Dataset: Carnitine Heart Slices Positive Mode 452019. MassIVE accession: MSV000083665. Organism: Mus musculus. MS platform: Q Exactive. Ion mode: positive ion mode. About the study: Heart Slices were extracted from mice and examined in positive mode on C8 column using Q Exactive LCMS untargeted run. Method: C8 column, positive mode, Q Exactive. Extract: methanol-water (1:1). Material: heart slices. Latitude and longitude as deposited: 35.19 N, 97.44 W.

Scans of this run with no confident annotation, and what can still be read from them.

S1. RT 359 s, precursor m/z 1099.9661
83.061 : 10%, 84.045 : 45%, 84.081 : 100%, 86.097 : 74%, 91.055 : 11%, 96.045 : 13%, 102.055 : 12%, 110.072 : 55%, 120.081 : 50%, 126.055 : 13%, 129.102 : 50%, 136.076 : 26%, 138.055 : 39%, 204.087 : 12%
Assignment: By mass alone: 120.081 C8H10N+, 110.072 C5H8N3+, 102.055 C4H8NO2+, 96.045 C5H6NO+, 91.055 C7H7+, 86.097 C5H12N+, 84.081 C5H10N+, 84.045 C4H6NO+, 83.061 C4H7N2+. Possible markers: 120.081 (phenylalanine immonium), 110.072 (histidine immonium), 86.097 (leucine or isoleucine immonium).

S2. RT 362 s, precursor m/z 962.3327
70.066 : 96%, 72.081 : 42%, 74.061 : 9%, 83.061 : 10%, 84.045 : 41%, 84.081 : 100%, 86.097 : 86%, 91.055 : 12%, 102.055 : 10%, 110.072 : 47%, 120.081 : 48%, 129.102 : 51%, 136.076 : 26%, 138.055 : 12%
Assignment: By mass alone: 120.081 C8H10N+, 110.072 C5H8N3+, 102.055 C4H8NO2+, 91.055 C7H7+, 86.097 C5H12N+, 84.081 C5H10N+, 84.045 C4H6NO+, 83.061 C4H7N2+, 74.061 C3H8NO+, 72.081 C4H10N+, 70.066 C4H8N+. Possible markers: 120.081 (phenylalanine immonium), 110.072 (histidine immonium), 86.097 (leucine or isoleucine immonium).

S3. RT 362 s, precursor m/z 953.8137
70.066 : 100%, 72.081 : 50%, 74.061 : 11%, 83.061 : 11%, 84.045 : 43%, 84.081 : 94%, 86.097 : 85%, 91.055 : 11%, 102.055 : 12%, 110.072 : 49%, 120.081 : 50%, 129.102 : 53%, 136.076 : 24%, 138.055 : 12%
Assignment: By mass alone: 120.081 C8H10N+, 110.072 C5H8N3+, 102.055 C4H8NO2+, 91.055 C7H7+, 86.097 C5H12N+, 84.081 C5H10N+, 84.045 C4H6NO+, 83.061 C4H7N2+, 74.061 C3H8NO+, 72.081 C4H10N+, 70.066 C4H8N+. Possible markers: 120.081 (phenylalanine immonium), 110.072 (histidine immonium), 86.097 (leucine or isoleucine immonium).

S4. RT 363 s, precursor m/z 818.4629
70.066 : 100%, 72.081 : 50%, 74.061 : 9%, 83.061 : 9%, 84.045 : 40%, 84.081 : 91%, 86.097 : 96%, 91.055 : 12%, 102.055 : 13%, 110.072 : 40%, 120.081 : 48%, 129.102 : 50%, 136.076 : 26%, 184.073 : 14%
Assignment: By mass alone: 120.081 C8H10N+, 110.072 C5H8N3+, 102.055 C4H8NO2+, 91.055 C7H7+, 86.097 C5H12N+, 84.081 C5H10N+, 84.045 C4H6NO+, 83.061 C4H7N2+, 74.061 C3H8NO+, 72.081 C4H10N+, 70.066 C4H8N+. Possible markers: 120.081 (phenylalanine immonium), 110.072 (histidine immonium), 84.081 (lysine or pipecolate immonium).

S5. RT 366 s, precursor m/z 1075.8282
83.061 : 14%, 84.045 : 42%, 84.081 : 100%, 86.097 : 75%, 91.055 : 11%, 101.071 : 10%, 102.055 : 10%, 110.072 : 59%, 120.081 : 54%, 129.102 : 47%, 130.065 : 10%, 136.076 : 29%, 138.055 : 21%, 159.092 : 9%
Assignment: By mass alone: 159.092 C10H11N2+, 130.065 C9H8N+, 120.081 C8H10N+, 110.072 C5H8N3+, 102.055 C4H8NO2+, 101.071 C4H9N2O+, 91.055 C7H7+, 86.097 C5H12N+, 84.081 C5H10N+, 84.045 C4H6NO+, 83.061 C4H7N2+. Possible markers: 120.081 (phenylalanine immonium), 110.072 (histidine immonium), 86.097 (leucine or isoleucine immonium).

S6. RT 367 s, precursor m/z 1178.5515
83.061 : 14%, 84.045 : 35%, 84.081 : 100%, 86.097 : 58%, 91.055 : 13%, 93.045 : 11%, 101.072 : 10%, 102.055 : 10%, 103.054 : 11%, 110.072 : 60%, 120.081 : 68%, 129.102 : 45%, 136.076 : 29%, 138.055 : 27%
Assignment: By mass alone: 120.081 C8H10N+, 110.072 C5H8N3+, 103.054 C8H7+, 102.055 C4H8NO2+, 101.072 C4H9N2O+, 93.045 C5H5N2+, 91.055 C7H7+, 86.097 C5H12N+, 84.081 C5H10N+, 84.045 C4H6NO+, 83.061 C4H7N2+. Possible markers: 120.081 (phenylalanine immonium), 110.072 (histidine immonium), 86.097 (leucine or isoleucine immonium).

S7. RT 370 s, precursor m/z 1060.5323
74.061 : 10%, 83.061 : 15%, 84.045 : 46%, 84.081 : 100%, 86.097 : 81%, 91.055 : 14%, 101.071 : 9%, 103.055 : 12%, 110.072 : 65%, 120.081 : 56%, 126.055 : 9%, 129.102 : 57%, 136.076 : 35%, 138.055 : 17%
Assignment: By mass alone: 120.081 C8H10N+, 110.072 C5H8N3+, 103.055 C8H7+, 101.071 C4H9N2O+, 91.055 C7H7+, 86.097 C5H12N+, 84.081 C5H10N+, 84.045 C4H6NO+, 83.061 C4H7N2+, 74.061 C3H8NO+. Possible markers: 120.081 (phenylalanine immonium), 110.072 (histidine immonium), 86.097 (leucine or isoleucine immonium).

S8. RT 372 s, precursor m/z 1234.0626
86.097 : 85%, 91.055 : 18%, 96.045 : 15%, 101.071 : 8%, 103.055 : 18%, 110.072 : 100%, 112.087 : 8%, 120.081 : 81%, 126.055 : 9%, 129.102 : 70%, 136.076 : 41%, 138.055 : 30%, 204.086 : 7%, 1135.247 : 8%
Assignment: By mass alone: 120.081 C8H10N+, 112.087 C5H10N3+, 110.072 C5H8N3+, 103.055 C8H7+, 101.071 C4H9N2O+, 96.045 C5H6NO+, 91.055 C7H7+, 86.097 C5H12N+. Possible markers: 120.081 (phenylalanine immonium), 110.072 (histidine immonium), 91.055 (benzyl or tropylium).

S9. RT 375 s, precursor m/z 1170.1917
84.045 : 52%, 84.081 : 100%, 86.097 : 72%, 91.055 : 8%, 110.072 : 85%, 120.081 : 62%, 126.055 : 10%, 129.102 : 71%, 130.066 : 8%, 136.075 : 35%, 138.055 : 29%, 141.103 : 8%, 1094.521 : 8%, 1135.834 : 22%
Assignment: By mass alone: 141.103 C7H13N2O+, 130.066 C9H8N+, 126.055 C6H8NO2+, 120.081 C8H10N+, 110.072 C5H8N3+, 91.055 C7H7+, 86.097 C5H12N+, 84.081 C5H10N+, 84.045 C4H6NO+. Possible markers: 120.081 (phenylalanine immonium), 110.072 (histidine immonium), 86.097 (leucine or isoleucine immonium).
